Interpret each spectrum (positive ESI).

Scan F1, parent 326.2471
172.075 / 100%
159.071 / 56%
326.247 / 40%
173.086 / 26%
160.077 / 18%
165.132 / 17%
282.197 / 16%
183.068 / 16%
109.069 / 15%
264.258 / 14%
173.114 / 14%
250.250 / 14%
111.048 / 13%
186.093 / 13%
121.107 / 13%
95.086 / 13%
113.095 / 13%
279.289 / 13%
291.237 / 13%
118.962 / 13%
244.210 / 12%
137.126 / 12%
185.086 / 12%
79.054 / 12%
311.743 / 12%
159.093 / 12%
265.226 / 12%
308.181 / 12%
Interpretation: Ion C22H32NO+, likely [M+H]+ of C22H31NO; structure open. Some main peaks are unassigned, so the spectrum may be mixed. RT = 7.0 min

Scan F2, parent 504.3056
461.264 / 100% C21H43NaO7P+ (loss of C2H5N)
341.306 / 52% C21H41O3+
462.265 / 32%
153.127 / 23% C10H17O+
443.252 / 15% C21H41NaO6P+ (loss of C2H7NO)
135.117 / 13% C10H15+
195.000 / 12%
176.993 / 10% C3H7NaO5P+
162.052 / 10%
247.207 / 10% C17H27O+
111.119 / 9%
367.321 / 9%
381.302 / 8%
297.876 / 8%
87.047 / 8%
504.306 / 7% C23H48NNaO7P+ precursor
193.124 / 7%
399.216 / 7%
169.050 / 7% C8H9O4+
184.089 / 7%
209.114 / 7% C10H18NaO3+
291.239 / 7%
121.028 / 7% C7H5O2+
259.726 / 7%
89.058 / 7%
343.239 / 7%
121.063 / 6%
293.232 / 6%
Interpretation: Probably LPE 18:0, C23H48NO7P, as [M+Na]+. RT = 7.4 min

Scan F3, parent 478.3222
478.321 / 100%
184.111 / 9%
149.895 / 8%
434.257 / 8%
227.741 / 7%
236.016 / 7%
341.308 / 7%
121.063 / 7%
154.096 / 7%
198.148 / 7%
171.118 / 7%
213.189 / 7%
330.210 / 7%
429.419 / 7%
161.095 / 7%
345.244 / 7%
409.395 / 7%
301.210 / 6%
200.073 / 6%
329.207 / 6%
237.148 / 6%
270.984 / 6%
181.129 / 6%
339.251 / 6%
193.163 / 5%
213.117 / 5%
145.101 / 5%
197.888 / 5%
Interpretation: Ion formula probably C33H40N3+. A better scan would help confirm this. RT = 7.6 min

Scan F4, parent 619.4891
321.241 / 100% C20H33O3+
322.244 / 19%
339.288 / 7% C21H39O3+
184.069 / 6%
319.224 / 6% C20H31O3+
323.248 / 6%
265.278 / 5%
323.226 / 5%
282.277 / 5%
177.107 / 4%
322.327 / 4%
58.912 / 4%
276.208 / 4%
327.210 / 4%
274.151 / 4%
285.160 / 4%
97.070 / 3%
123.047 / 3%
257.067 / 3%
181.059 / 3%
95.085 / 3%
279.156 / 3%
181.199 / 3%
189.123 / 3%
153.086 / 3%
276.126 / 3%
349.324 / 3%
203.163 / 3%
Interpretation: Ion formula probably C38H67O6+. A better scan would help confirm this. RT = 7.8 min

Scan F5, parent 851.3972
437.193 / 100%
438.194 / 31%
439.191 / 27%
339.291 / 24% C21H39O3+
546.280 / 21%
459.248 / 20% C28H36NaO4+
480.306 / 18%
526.294 / 18% C31H42O7+•
579.521 / 18%
565.250 / 17%
591.541 / 17%
511.133 / 15% C28H24NaO8+
226.127 / 15%
438.257 / 15%
139.090 / 15%
184.071 / 15%
486.017 / 14%
91.868 / 14%
204.081 / 14%
301.196 / 14% C23H25+
687.059 / 14%
693.305 / 14%
412.236 / 13% C27H33NaO2+•
594.358 / 13%
794.618 / 13%
568.261 / 12%
138.065 / 12%
208.003 / 12%
Interpretation: Ion formula probably C48H60NaO12+. A better scan would help confirm this. RT = 6.7 min

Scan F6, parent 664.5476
366.298 / 100% C22H40NO3+
321.239 / 46%
367.299 / 30%
322.241 / 14%
319.222 / 10%
327.223 / 7%
313.962 / 6%
499.817 / 6%
133.089 / 6%
365.222 / 6%
260.190 / 6%
329.221 / 5%
325.033 / 5%
204.116 / 5%
601.435 / 5%
173.095 / 5% C12H13O+
361.295 / 5% C20H41O5+
397.201 / 5%
365.186 / 5%
251.195 / 5%
344.314 / 5% C20H42NO3+
435.769 / 5%
147.853 / 4%
321.299 / 4%
351.173 / 4%
367.160 / 4%
338.113 / 4%
364.270 / 4% C18H38NO6+
Interpretation: Ion formula probably C40H74NO6+. A better scan would help confirm this. RT = 7.8 min

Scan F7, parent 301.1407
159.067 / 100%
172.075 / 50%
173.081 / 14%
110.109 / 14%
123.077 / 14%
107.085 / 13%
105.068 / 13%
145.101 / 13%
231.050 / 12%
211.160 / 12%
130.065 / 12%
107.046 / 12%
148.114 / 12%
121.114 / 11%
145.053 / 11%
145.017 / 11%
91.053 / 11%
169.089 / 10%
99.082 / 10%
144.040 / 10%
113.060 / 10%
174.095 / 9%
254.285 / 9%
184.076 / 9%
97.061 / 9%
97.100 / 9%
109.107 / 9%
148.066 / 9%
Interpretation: Fragments with one fitting formula: 145.101 C11H13+, 130.065 C9H8N+, 107.085 C8H11+, 97.100 C7H13+. No confident formula. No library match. RT = 7.1 min

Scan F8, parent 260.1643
175.063 / 100% C10H9NO2+•
147.067 / 52% C9H9NO+•
260.164 / 46% C16H22NO2+ precursor
188.070 / 27% C11H10NO2+ (loss of C5H12)
189.082 / 15%
176.062 / 14%
104.051 / 12%
158.955 / 11%
191.053 / 11%
246.090 / 11%
146.062 / 10%
112.988 / 10%
218.117 / 9% C13H16NO2+ (loss of C3H6)
161.073 / 9%
133.066 / 9%
172.090 / 9%
145.058 / 8%
158.069 / 8%
177.075 / 8%
191.083 / 8%
137.069 / 8%
130.070 / 7%
135.082 / 7%
175.094 / 7%
91.052 / 7%
118.921 / 7%
184.003 / 7%
231.970 / 6%
Interpretation: [M+H]+ of C16H21NO2; probably 2-heptyl-3-hydroxy-4(1H)-Quinolone, CCCCCCCc1nc2ccccc2c(O)c1O or a near isomer. Likely class: Quinolines and derivatives. RT = 6.8 min.
Possible structures for C16H21NO2 [M+H]+ (probability): 2-heptyl-3-hydroxy-4(1H)-Quinolone, CCCCCCCc1nc2ccccc2c(O)c1O: 0.43; none of these: 0.57

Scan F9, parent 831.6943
184.074 / 100% C5H15NO4P+
831.688 / 16% C47H96N2O7P+ precursor
185.077 / 10%
630.620 / 8% C42H80NO2+
264.269 / 7% C18H34N+
204.137 / 6%
127.012 / 6%
463.223 / 5%
322.151 / 5%
125.002 / 5%
184.127 / 5%
102.125 / 5%
223.986 / 5%
794.619 / 5%
525.228 / 5%
616.604 / 5% C41H78NO2+
186.072 / 5%
346.336 / 5%
364.127 / 5%
459.253 / 5%
467.898 / 5%
86.093 / 5%
247.245 / 5%
265.100 / 5%
689.633 / 5%
510.365 / 5%
776.596 / 4%
354.354 / 4%
Interpretation: Ion formula probably C47H96N2O7P+. Likely class: Glycerophospholipids. RT = 7.0 min

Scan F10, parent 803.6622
184.073 / 100% C5H15NO4P+
421.241 / 13%
803.663 / 11% C45H92N2O7P+ precursor
185.073 / 11%
662.604 / 10% C42H80NO4+
504.297 / 10%
264.271 / 8%
265.184 / 7%
186.079 / 7%
604.607 / 7%
606.598 / 7% C43H76N+
422.230 / 6%
112.087 / 6%
239.240 / 6%
783.688 / 6%
104.111 / 6%
338.054 / 6%
468.310 / 6% C22H47NO7P+
211.032 / 5%
451.164 / 5%
768.654 / 5%
328.828 / 5%
535.205 / 5%
195.107 / 5%
282.126 / 5%
131.014 / 5%
136.128 / 5%
164.012 / 5% C4H7NO4P+
Interpretation: Ion formula probably C45H92N2O7P+. RT = 7.1 min

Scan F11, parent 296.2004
159.067 / 100% C10H9NO+•
172.076 / 55% C11H10NO+
210.091 / 28% C14H12NO+ (loss of C6H14)
296.200 / 22% C20H26NO+ precursor
183.067 / 12% C12H9NO+•
224.106 / 12% C15H14NO+ (loss of C5H12)
173.082 / 11%
184.076 / 10% C12H10NO+
185.082 / 8%
145.055 / 7%
186.093 / 6%
158.061 / 5%
198.090 / 5%
196.079 / 5%
160.072 / 5%
103.055 / 5% C8H7+
211.097 / 5%
131.066 / 5%
91.054 / 4% C7H7+
252.266 / 4%
105.068 / 4%
212.104 / 4%
209.092 / 3%
180.090 / 3%
77.037 / 3%
264.268 / 3%
137.099 / 3%
199.130 / 3%
Interpretation: Ion formula probably C20H26NO+. Likely class: Quinolines and derivatives. RT = 6.6 min

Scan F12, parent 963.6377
482.323 / 100%
341.304 / 39% C21H41O3+
483.329 / 24%
464.318 / 23%
342.307 / 18%
526.297 / 16%
315.718 / 11%
527.398 / 9%
367.335 / 8%
602.337 / 8%
525.368 / 8%
504.314 / 7%
505.319 / 7%
465.320 / 7%
546.415 / 7%
510.189 / 7%
428.850 / 7%
421.274 / 7%
483.736 / 7%
603.538 / 7%
133.084 / 7%
293.201 / 7%
680.867 / 7%
279.957 / 6%
426.191 / 6%
482.391 / 6%
485.335 / 6%
604.578 / 6%
Interpretation: Ion formula probably C46H97N2O14P2+. A better scan would help confirm this. RT = 7.4 min

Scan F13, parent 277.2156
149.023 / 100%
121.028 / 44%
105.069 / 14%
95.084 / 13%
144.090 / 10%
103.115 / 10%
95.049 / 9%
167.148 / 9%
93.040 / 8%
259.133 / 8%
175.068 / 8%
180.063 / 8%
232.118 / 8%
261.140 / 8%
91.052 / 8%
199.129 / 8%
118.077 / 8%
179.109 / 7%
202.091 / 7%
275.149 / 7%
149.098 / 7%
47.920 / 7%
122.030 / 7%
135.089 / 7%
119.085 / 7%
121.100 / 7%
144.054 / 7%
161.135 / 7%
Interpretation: Ion formula probably C18H29O2+. Some main peaks are unassigned, so the spectrum may be mixed. RT = 7.3 min

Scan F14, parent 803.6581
184.073 / 100% C5H15NO4P+
518.327 / 12%
803.650 / 12%
352.190 / 11%
502.295 / 10%
104.107 / 10% C5H14NO+
322.215 / 9%
414.863 / 9%
463.218 / 9%
119.129 / 9%
140.064 / 8%
99.042 / 8%
221.071 / 8%
274.094 / 8%
721.642 / 8%
499.279 / 7%
445.268 / 7%
565.495 / 7%
710.175 / 7%
658.262 / 7%
135.073 / 7%
185.080 / 7% C9H13O4+
459.253 / 7%
595.056 / 7%
637.187 / 7%
591.589 / 7% C43H75+
751.529 / 7%
356.151 / 7%
Interpretation: Tentatively the lipid SM 40:1;O3 (C45H91N2O7P, [M+H]+). A better scan would help confirm this. RT = 6.8 min

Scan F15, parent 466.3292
294.314 / 100% C20H40N+
312.325 / 42% C20H42NO+
84.080 / 20% C5H10N+
463.313 / 14%
295.320 / 14%
464.318 / 13%
98.097 / 11% C6H12N+
118.083 / 11%
237.163 / 11% C18H21+
140.063 / 10%
312.280 / 10%
295.158 / 9%
177.117 / 9%
155.009 / 9% C3H8O5P+
169.114 / 9%
198.054 / 9%
195.135 / 8%
298.137 / 8%
121.062 / 8%
170.134 / 8%
220.129 / 8%
319.132 / 8%
157.173 / 8%
167.083 / 8% C6H16O3P+
113.057 / 7%
270.254 / 7%
283.049 / 7%
175.059 / 7%
Interpretation: Probably LPE O-18:1, C23H48NO6P, as [M+H]+. RT = 7.7 min

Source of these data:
Source given for the study: Pseudomonas aeruginosa group
Mass spectrometer: maXis
Health: cystic fibrosis
Material: sputum culture in artificial CF medium
Setting: pH 5
Data set: WinCF pH Experiments
Accession: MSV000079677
